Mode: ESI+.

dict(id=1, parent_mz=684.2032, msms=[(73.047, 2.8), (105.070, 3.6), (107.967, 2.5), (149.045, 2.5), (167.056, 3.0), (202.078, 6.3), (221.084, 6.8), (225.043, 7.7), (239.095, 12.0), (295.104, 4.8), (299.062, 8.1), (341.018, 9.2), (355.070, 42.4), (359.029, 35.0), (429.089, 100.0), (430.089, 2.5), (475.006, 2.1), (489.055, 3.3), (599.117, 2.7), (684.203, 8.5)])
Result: Reads as siloxane background ion. Retention time: 259 s. CE 23.

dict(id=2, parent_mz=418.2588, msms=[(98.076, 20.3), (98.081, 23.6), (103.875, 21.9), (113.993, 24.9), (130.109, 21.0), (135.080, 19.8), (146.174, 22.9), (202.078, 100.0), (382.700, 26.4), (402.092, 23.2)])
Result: Best ion formula, uncertain: C24H36NO5+. A better scan would help confirm this. Retention time: 258 s. CE 23.

dict(id=3, parent_mz=478.3164, msms=[(61.065, 17.4, "C3H9O+"), (137.025, 17.3), (202.077, 100.0, "C16H10+•"), (280.723, 20.7), (421.405, 17.3)])
Result: Best ion formula, uncertain: C27H44NO6+. A better scan would help confirm this. Retention time: 254 s. CE 23.

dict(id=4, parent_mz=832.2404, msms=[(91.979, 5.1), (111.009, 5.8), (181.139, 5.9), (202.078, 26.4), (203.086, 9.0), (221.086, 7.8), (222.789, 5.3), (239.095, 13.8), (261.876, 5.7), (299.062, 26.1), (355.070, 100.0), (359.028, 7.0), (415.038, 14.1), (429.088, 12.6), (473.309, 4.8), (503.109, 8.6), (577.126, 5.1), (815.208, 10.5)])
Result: Reads as siloxane background ion. Retention time: 258 s. CE 23.

dict(id=5, parent_mz=552.2694, msms=[(82.937, 8.4), (164.009, 30.9, "C2H8NNaO4P+"), (202.078, 43.5), (411.250, 45.0, "C24H36NaO4+"), (463.222, 16.2, "C23H37NaO6P+"), (509.226, 100.0, "C24H39NaO8P+"), (552.271, 63.9, "C26H44NNaO8P+ precursor")])
Result: Best ion formula, uncertain: C26H44NNaO8P+. Retention time: 256 s. CE 23.

dict(id=6, parent_mz=1362.3279, msms=[(169.799, 3.9), (193.050, 22.5, "C10H9O4+"), (199.036, 3.8), (202.078, 20.0, "C16H10+•"), (371.297, 4.0), (385.092, 21.3, "C20H17O8+"), (545.686, 4.1), (577.133, 20.3), (599.116, 4.6), (769.179, 15.6), (791.157, 8.0), (983.201, 9.9, "C52H39O20+"), (984.203, 12.1, "C44H42NO25+"), (1175.240, 14.3), (1176.249, 12.9), (1345.304, 100.0, "C70H57O28+"), (1346.308, 16.6)])
Result: Tentatively O=C1OCCOC(=O)c2ccc(cc2)C(=O)OCCOC(=O)c2ccc(cc2)C(=O)OCCOC(=O)c2ccc(cc2)C(=O)OCCOC(=O)c2ccc(cc2)C(=O)OCCOC(=O)c2ccc(cc2)C(=O)OCCOC(=O)c2ccc(cc2)C(=O)OCCOC(=O)c2ccc1cc2 or a related isomer (C70H56O28, [M+NH4]+). Retention time: 257 s. CE 23.
Chance of each structure for C70H56O28 [M+NH4]+: O=C1OCCOC(=O)c2ccc(cc2)C(=O)OCCOC(=O)c2ccc(cc2)C(=O)OCCOC(=O)c2ccc(cc2)C(=O)OCCOC(=O)c2ccc(cc2)C(=O)OCCOC(=O)c2ccc(cc2)C(=O)OCCOC(=O)c2ccc(cc2)C(=O)OCCOC(=O)c2ccc1cc2 (17%); not listed (83%)

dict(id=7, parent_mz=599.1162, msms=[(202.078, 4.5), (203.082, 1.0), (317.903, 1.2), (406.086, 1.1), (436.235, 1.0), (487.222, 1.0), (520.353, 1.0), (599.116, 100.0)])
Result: Best ion formula, uncertain: C30H24NaO12+. A better scan would help confirm this. Retention time: 257 s. CE 23.

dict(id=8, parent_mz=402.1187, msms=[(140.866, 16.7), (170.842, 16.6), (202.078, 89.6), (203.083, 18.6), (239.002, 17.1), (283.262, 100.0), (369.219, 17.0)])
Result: Best ion formula, uncertain: C20H20NO8+. Another ion of the same compound would help confirm this. Retention time: 253 s. CE 23.

dict(id=9, parent_mz=399.1779, msms=[(164.201, 1.4), (202.078, 9.1, "C16H10+•"), (396.685, 1.7), (399.178, 100.0, "C21H28NaO6+ precursor")])
Result: Best ion formula, uncertain: C21H28NaO6+. A better scan would help confirm this. Retention time: 253 s. CE 23.

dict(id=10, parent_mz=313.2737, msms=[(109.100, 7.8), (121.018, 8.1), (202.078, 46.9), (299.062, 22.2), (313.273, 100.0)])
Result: Best ion formula, uncertain: C19H37O3+. A better scan would help confirm this. Retention time: 260 s. CE 23.

dict(id=11, parent_mz=209.1173, msms=[(51.949, 2.0), (127.097, 2.5), (135.080, 80.3, "C9H11O+"), (149.023, 3.3), (173.075, 2.2), (202.077, 10.5), (203.085, 2.7), (209.117, 100.0, "C12H17O3+ precursor")])
Result: Ion formula C12H17O3+; adduct and structure open. A better scan would help confirm this. Retention time: 252 s. CE 23.

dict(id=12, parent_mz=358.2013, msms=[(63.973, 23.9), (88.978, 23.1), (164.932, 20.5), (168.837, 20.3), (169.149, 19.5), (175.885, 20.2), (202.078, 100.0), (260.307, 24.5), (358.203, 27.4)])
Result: Best ion formula, uncertain: C21H28NO4+. A better scan would help confirm this. Retention time: 258 s. CE 23.

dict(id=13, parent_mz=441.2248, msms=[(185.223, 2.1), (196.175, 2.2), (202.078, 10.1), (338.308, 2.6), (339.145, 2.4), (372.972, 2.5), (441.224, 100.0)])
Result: Best ion formula, uncertain: C24H34NaO6+. Another ion of the same compound would help confirm this. Retention time: 253 s. CE 23.

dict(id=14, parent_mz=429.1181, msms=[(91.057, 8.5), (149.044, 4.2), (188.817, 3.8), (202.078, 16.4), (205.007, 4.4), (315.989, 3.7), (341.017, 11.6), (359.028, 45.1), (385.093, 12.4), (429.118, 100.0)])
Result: Reads as siloxane background ion. Retention time: 257 s. CE 23.

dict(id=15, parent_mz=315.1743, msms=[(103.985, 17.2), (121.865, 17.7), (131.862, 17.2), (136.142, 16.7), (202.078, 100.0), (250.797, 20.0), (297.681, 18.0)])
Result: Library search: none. Ranked ion formulas (unconfirmed): C23H23O+ (score 0.32, explains 28%). Retention time: 261 s. CE 23.

dict(id=16, parent_mz=688.5207, msms=[(80.948, 15.8), (85.101, 13.7, "C6H13+"), (89.060, 72.2, "C4H9O2+"), (96.124, 14.1), (105.863, 14.2), (117.888, 11.7), (133.086, 100.0, "C6H13O3+"), (177.112, 31.2, "C8H17O4+"), (202.078, 72.7, "C16H10+•"), (257.248, 23.2, "C16H33O2+"), (266.979, 12.7), (358.067, 16.7), (379.863, 14.1), (431.086, 23.3), (432.088, 18.4), (433.086, 22.7), (671.499, 27.2), (688.516, 33.5, "C34H74NO12+ precursor")])
Result: Tentatively CCCCCCCCCCCCOCCOCCOCCOCCOCCOCCOCCOCCOCCOCCOCCO or a related isomer (C34H70O12, [M+NH4]+). Retention time: 256 s. CE 23.
Chance of each structure for C34H70O12 [M+NH4]+: CCCCCCCCCCCCOCCOCCOCCOCCOCCOCCOCCOCCOCCOCCOCCO (26%); not listed (74%)

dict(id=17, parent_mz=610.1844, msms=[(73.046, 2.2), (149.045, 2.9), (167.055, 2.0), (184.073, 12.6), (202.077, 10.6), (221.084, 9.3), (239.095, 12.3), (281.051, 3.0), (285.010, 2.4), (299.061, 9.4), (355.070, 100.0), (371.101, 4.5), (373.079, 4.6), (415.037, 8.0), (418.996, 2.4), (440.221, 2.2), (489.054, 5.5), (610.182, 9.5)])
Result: Reads as siloxane background ion. Retention time: 261 s. CE 23.

dict(id=18, parent_mz=786.2031, msms=[(193.050, 27.4, "C10H9O4+"), (769.176, 100.0, "C40H33O16+"), (770.180, 4.5)])
Result: [M+NH4]+ of C40H32O16, probably O=C1OCCOC(=O)c2ccc(cc2)C(=O)OCCOC(=O)c2ccc(cc2)C(=O)OCCOC(=O)c2ccc(cc2)C(=O)OCCOC(=O)c2ccc1cc2. Retention time: 259 s. CE 23.
Chance of each structure for C40H32O16 [M+NH4]+: O=C1OCCOC(=O)c2ccc(cc2)C(=O)OCCOC(=O)c2ccc(cc2)C(=O)OCCOC(=O)c2ccc(cc2)C(=O)OCCOC(=O)c2ccc1cc2 (72%); not listed (28%)

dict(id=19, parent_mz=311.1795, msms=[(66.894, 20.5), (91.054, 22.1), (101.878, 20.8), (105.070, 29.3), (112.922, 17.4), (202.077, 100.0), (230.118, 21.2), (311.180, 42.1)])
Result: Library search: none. Ranked ion formulas (unconfirmed): C24H23+ (score 0.85, explains 53%). Under C24H23+: peaks explained: 105.070 C8H9+, 91.054 C7H7+. Retention time: 256 s. CE 23.

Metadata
Source: Homo sapiens
MS platform: Thermo Orbitrap Exploris 240
Time: 48 hours post infection
Treatment: HCMV infection (TB40/E-GFP)
Material: cultured fibroblast cells
Strain: HFF-hTERT fibroblasts
Title: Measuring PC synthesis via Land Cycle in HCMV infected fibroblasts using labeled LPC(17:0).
